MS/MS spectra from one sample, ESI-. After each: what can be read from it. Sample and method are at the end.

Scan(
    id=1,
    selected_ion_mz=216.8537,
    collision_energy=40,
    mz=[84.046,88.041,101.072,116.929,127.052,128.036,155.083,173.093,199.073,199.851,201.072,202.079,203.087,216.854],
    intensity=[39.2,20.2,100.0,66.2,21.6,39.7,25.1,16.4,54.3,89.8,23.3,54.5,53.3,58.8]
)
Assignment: No confident match or formula. The spectrum may be mixed. Observed at 211 s.

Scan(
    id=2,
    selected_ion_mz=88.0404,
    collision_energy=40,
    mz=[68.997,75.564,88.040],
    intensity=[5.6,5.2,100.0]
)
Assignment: Composition C3H6NO2-; not identified further. This scan alone may not settle the call. Observed at 227 s.

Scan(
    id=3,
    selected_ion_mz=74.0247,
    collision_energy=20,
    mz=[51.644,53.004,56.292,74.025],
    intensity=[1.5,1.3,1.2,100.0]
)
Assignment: Composition C2H4NO2-; not identified further. May be an in-source fragment. Observed at 212 s.

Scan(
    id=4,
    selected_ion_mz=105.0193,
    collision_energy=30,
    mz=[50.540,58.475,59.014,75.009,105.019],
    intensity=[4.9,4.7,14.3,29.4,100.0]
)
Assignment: Composition C3H5O4-; not identified further. Likely class: Organooxygen compounds. Observed at 211 s.
Peak formulas, by exact mass: 59.014 C2H3O2- (loss of CH2O2) | 75.009 C2H3O3- (loss of CH2O) | 105.019 C3H5O4- precursor

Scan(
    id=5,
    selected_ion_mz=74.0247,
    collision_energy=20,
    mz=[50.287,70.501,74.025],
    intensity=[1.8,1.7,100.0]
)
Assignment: Composition C2H4NO2-; not identified further. May be an in-source fragment. Observed at 217 s.

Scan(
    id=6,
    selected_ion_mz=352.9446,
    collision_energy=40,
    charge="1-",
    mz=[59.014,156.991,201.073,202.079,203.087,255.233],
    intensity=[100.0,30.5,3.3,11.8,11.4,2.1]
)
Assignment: Likely salt cluster ion: C6H12O10PK2-. Observed at 218 s.

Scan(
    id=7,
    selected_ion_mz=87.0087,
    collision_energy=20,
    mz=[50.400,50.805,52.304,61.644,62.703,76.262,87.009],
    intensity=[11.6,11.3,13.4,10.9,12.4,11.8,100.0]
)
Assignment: Composition C3H3O3-; not identified further. Another ion of the same compound would help confirm this. Observed at 210 s.

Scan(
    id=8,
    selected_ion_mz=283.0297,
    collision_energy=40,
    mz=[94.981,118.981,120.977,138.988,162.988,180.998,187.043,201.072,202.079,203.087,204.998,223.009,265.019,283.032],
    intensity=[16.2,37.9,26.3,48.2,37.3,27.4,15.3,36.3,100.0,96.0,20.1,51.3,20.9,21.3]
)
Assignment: Mass differences fit H2O to 265.019, C2H4O2 to 223.009, C6H10O5 to 120.977. Observed at 209 s.

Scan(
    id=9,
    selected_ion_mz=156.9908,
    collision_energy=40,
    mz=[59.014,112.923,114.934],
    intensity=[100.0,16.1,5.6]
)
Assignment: Mass differences fit H3PO4 to 59.014. By mass alone: 59.014 C2H3O2-. Observed at 229 s.

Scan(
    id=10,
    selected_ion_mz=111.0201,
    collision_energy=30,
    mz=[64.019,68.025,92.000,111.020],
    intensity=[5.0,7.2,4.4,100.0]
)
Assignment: Ion formula probably C4H3N2O2-. This scan alone may not settle the call. The spectrum may be mixed. Observed at 215 s.

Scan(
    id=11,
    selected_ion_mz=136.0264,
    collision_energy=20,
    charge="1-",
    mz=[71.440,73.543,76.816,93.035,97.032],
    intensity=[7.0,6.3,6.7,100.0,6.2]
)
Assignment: Ion formula probably C4H2N5O-. Another ion of the same compound would help confirm this. Some main peaks are unassigned, so the spectrum may be mixed. The spectrum may be mixed. Observed at 219 s.

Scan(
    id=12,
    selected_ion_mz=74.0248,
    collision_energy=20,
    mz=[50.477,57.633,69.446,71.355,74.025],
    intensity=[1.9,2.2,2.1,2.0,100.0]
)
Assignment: Composition C2H4NO2-; not identified further. May be an in-source fragment. Observed at 223 s.

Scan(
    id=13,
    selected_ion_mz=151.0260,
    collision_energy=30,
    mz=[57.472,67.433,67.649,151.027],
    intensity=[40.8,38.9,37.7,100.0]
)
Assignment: Ion formula probably C5H3N4O2-. This scan alone may not settle the call. Observed at 223 s.

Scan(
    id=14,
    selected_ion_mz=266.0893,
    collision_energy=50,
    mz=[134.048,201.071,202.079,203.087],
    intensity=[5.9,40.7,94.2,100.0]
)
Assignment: Ion formula probably C10H12N5O4-. Some main peaks are unassigned, so the spectrum may be mixed. Observed at 229 s.

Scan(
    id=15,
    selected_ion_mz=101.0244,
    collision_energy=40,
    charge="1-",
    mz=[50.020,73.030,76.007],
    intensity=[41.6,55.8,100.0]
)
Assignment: Ion formula probably C4H5O3-. May be an in-source fragment. Some main peaks are unassigned, so the spectrum may be mixed. Observed at 217 s.

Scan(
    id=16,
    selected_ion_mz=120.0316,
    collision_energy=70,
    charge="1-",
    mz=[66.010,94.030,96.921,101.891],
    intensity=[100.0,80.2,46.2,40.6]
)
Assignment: Composition C4H2N5-; not identified further. Some main peaks are unassigned, so the spectrum may be mixed. Observed at 233 s.

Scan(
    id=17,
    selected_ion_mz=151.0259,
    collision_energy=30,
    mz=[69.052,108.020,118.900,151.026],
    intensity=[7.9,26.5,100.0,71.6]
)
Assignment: Ion formula probably C5H3N4O2-. Observed at 214 s.

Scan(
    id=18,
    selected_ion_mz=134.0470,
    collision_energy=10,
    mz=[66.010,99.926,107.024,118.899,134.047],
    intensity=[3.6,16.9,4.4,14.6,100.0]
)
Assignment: Ion C5H4N5-, likely [M-H]- of C5H5N5; structure open. Observed at 211 s.

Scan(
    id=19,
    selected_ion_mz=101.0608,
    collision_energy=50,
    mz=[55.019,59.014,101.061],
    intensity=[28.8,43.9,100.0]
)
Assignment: Tentatively Ethyl propionate, CCOC(=O)CC (C5H10O2, [M-H]-). This scan alone may not settle the call. Observed at 212 s.
Structure candidates for C5H10O2 [M-H]-, most likely first: 0.58 Ethyl propionate, CCOC(=O)CC | 0.04 2-methylbutanoate, CCC(C)C(=O)O | 0.38 other
Peak formulas, by exact mass: 55.019 C3H3O- (loss of C2H6O) | 59.014 C2H3O2- (loss of C3H6) | 101.061 C5H9O2- precursor

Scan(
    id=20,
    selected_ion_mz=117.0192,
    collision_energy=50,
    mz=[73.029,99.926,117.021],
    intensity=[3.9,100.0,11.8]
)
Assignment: Composition C4H5O4-; not identified further. The spectrum may be mixed. Observed at 232 s.

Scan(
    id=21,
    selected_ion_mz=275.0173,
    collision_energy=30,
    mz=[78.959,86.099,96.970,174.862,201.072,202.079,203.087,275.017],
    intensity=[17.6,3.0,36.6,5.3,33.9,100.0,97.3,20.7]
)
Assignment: Composition C6H12O10P-; not identified further. Some main peaks are unassigned, so the spectrum may be mixed. Observed at 213 s.

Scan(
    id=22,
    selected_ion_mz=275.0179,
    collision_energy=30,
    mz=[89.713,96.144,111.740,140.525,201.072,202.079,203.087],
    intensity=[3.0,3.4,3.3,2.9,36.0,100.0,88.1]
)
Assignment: Composition C6H12O10P-; not identified further. Some main peaks are unassigned, so the spectrum may be mixed. Observed at 224 s.

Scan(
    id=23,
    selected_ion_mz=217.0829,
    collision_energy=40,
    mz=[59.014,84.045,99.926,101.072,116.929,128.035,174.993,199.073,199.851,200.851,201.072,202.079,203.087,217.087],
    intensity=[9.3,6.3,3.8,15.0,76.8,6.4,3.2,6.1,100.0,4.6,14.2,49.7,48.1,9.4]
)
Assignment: Ion C8H13N2O5-, likely [M-H]- of C8H14N2O5; structure open. Some main peaks are unassigned, so the spectrum may be mixed. The spectrum may be mixed. Observed at 212 s.

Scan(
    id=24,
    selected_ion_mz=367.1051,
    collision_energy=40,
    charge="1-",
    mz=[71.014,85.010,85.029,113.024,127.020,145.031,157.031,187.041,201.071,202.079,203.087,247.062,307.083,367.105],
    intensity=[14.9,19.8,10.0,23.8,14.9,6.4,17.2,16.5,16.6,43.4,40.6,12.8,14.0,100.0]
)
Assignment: Mass differences fit C2H4O2 to 307.083, C6H12O6 to 187.041. By mass alone: 113.024 C5H5O3-, 85.029 C4H5O2-, 71.014 C3H3O2-. Commonly read as 113.024 (hexuronic acid or hexose fragment), though other structures fit. Observed at 212 s.

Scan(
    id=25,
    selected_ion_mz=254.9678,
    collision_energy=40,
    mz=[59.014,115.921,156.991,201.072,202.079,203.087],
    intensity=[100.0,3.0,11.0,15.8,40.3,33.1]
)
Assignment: Likely salt cluster ion: C4H9O8PK-. Observed at 220 s.

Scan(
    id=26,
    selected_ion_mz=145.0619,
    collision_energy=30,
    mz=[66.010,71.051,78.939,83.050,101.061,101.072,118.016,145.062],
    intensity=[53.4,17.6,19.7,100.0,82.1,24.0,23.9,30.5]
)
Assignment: Ion C5H9N2O3-, likely [M-H]- of C5H10N2O3; structure open. Observed at 217 s.

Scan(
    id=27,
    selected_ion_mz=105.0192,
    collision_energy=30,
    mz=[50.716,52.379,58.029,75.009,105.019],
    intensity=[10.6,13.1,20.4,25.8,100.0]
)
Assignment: Composition C3H5O4-; not identified further. This scan alone may not settle the call. Observed at 217 s.

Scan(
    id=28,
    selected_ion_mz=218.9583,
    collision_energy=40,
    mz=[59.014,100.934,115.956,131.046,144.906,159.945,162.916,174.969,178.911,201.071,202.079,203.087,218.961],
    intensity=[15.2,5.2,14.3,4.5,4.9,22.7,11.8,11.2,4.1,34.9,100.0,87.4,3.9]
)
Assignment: Mass differences fit CO2 to 174.969. Observed at 231 s.

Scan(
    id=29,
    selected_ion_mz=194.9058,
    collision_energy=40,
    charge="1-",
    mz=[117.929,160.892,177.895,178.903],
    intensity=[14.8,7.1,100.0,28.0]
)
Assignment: Reads as inorganic or metal-containing ion. Observed at 230 s.

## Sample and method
MS platform: Thermo Orbitrap Exploris 120
Run type: pooled QC
Sample metadata: material: Colon; chromatography: HILIC; Atlantis Premier BEH Z-HILIC Column (2.1 × 100 mm, 1.7 μm)
Study: Metabolic Flux Analysis of Glycolysis and the Pentose Phosphate Pathway Using U-¹³C-Glucose Stable Isotope Tracing in WT type and TIGAR-knockout HIEC-6 cells
